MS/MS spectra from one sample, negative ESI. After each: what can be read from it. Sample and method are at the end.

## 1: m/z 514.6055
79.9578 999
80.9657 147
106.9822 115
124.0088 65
Likely inorganic or metal-containing ion. The spectrum may be mixed. It comes off at 5.9 min. CE 53.

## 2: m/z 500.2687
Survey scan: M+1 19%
79.9578 999
80.9657 186 HO3S-
106.9822 82
124.0086 68
500.2692 925 C25H42NO7S- precursor
C25H42NO7S-; most likely C25H43NO7S as [M-H]-. No structure assigned. This scan alone may not settle the call. It comes off at 6.0 min. CE 53.
Ranked candidates for C25H43NO7S [M-H]-: CC(CC(=O)NCCS(=O)(=O)O)C1CCC2C3C(O)CC4CC(O)CCC4(C)C3CC(O)C12C: 20%; CC12CCC(O)CC1CC(O)C1C2CC(O)C2(C)C(CCCC(=O)NCCS(=O)(=O)O)CCC12: 5%; COC(=O)CCC(C)C1CCC2C3C(NS(=O)(=O)O)CC4CC(O)CCC4(C)C3CC(O)C12C: 4%; CC(CCC(=O)NCS(=O)(=O)O)C1CCC2C3C(O)CC4CC(O)CCC4(C)C3CC(O)C12C: 4%; not listed: 67%

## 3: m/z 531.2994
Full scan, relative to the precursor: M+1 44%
79.9579 218
91.9909 436
96.9611 999 HO4S-
140.8451 81
159.8136 99
414.2322 100
516.8370 94
531.3027 232 C27H47O8S- precursor
C27H47O8S-; most likely C27H48O8S as [M-H]-. No structure assigned. Class: Steroids and steroid derivatives. It comes off at 6.0 min. CE 53.
Ranked candidates for C27H48O8S [M-H]-: CC(C)C(O)CCC(C)C1CC(OS(=O)(=O)O)C2C3CC(O)C4(O)CC(O)CCC4(C)C3CCC12C: 12%; 5b-Cyprinol sulfate, CC(CCCC(CO)COS(=O)(=O)O)C1CCC2C3C(O)CC4CC(O)CCC4(C)C3CC(O)C12C: 8%; CC(C)CCCC(C)C1C(OS(=O)(=O)O)C(O)C2C3CC(O)C4(O)CC(O)CCC4(C)C3CCC21C: 5%; CC(CCCC(CO)COS(=O)(=O)O)C1CCC2C3C(O)CC4CC(O)CCC4(C)C3C(O)CC12C: 4%; CC(C)C(CCC(C)C1CC(O)C2C3CC(O)C4(O)CC(O)CCC4(C)C3CCC12C)OS(=O)(=O)O: 3%; not listed: 68%

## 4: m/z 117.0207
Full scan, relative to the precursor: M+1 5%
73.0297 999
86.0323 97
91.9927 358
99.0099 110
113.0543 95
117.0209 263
Losses from the precursor: H2O to 99.0099. Fragments with one fitting formula: 73.0297 C3H5O2-. It comes off at 6.0 min. CE 53.

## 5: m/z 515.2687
79.9578 999
80.9579 32
80.9657 138 HO3S-
81.9537 208
82.9616 36
106.9822 95
124.0088 47
Tentative composition C26H43O8S-. Class: Steroids and steroid derivatives. The spectrum may be mixed. It comes off at 6.0 min. CE 53.
Ranked candidates for C26H44O8S [M-H]-: CC(CCC(=O)OCCS(=O)(=O)O)C1CCC2C3C(O)CC4CC(O)CCC4(C)C3CC(O)C12C: 22%; CC(CCC(=O)OCCS(=O)(=O)O)C1CCC2C3C(O)C(O)C4CC(O)CCC4(C)C3CCC12C (in silico): 3%; not listed: 75%

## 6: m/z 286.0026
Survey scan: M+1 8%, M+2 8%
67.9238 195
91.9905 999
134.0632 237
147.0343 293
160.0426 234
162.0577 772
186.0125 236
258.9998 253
Tentative composition C10H8NO7S-. This scan alone may not settle the call. Much of the strong signal is not assigned to this ion. It comes off at 6.0 min. CE 53.

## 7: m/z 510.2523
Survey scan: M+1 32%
79.9578 999
80.9657 188 HO3S-
89.8800 69
91.9883 188
106.9820 146
124.0083 83 C2H6NO3S-
326.1299 74
367.9656 74
510.2540 813 C26H40NO7S- precursor
Tentative composition C26H40NO7S-. Class: Steroids and steroid derivatives. It comes off at 6.0 min. CE 53.

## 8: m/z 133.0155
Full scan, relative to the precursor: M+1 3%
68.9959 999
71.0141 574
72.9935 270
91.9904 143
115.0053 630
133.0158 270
Tentative composition C5HN4O-. This scan alone may not settle the call. Much of the strong signal is not assigned to this ion. It comes off at 6.1 min. CE 53.

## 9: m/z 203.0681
60.9913 234
74.0249 428 C2H4NO2-
82.0646 266
87.0571 999 C3H7N2O-
91.9922 389
Tentative composition C7H11N2O5-. Class: Carboxylic acids and derivatives. This scan alone may not settle the call. It comes off at 6.1 min. CE 53.
Ranked candidates for C7H12N2O5 [M-H]-: 2-[[(2S)-2-acetamido-3-hydroxypropanoyl]amino]acetic acid, CC(=O)NC(CO)C(=O)NCC(=O)O: 16%; not listed: 84%

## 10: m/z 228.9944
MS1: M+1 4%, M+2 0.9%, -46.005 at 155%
68.9959 999 CF3-
69.9992 331
91.9893 184
112.9870 133
113.9902 188
183.9932 84
Ion formula C4H3F6O4-; adduct and structure open. Class: Organooxygen compounds. This scan alone may not settle the call. It comes off at 6.1 min. CE 53.

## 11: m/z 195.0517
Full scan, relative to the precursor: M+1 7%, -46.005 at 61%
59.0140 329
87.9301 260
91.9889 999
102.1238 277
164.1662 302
Tentative composition C6H11O7-. This scan alone may not settle the call. It comes off at 6.1 min. CE 53.

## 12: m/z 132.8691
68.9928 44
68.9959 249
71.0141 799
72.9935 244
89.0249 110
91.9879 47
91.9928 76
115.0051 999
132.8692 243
Not annotated. The spectrum may be mixed. It comes off at 6.2 min. CE 53.

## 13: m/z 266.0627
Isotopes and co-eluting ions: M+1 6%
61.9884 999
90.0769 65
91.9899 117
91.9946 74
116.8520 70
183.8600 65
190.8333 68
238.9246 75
Ranked ion formulas (unconfirmed): C7H12N3O8-, score 0.51. It comes off at 6.2 min. CE 53.

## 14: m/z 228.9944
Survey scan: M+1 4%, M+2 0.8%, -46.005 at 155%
68.9959 999 CF3-
112.9871 293
182.9896 79 C3HF6O2- (CH2O2 lost)
Tentative composition C4H3F6O4-. It comes off at 6.2 min. CE 53.

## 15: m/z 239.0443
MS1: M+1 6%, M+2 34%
65.9589 164
74.0252 296 C2H4NO2-
87.0571 999 C3H7N2O-
91.9889 202
173.0584 222
185.0438 217
Tentative composition C7H12ClN2O5-. Another ion of the same compound would help confirm this. It comes off at 6.2 min. CE 53.

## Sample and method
Organism or sample type: Mus musculus
Mass spectrometer: Thermo Q Exactive Orbitrap
Study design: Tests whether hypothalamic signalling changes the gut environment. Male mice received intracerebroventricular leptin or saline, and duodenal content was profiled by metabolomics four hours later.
This injection: material: duodenum intestinal content; time: 4 h after injection; dose: 3 µg per mouse; treatment: intracerebroventricular leptin; sample source: Intestinal content
Title: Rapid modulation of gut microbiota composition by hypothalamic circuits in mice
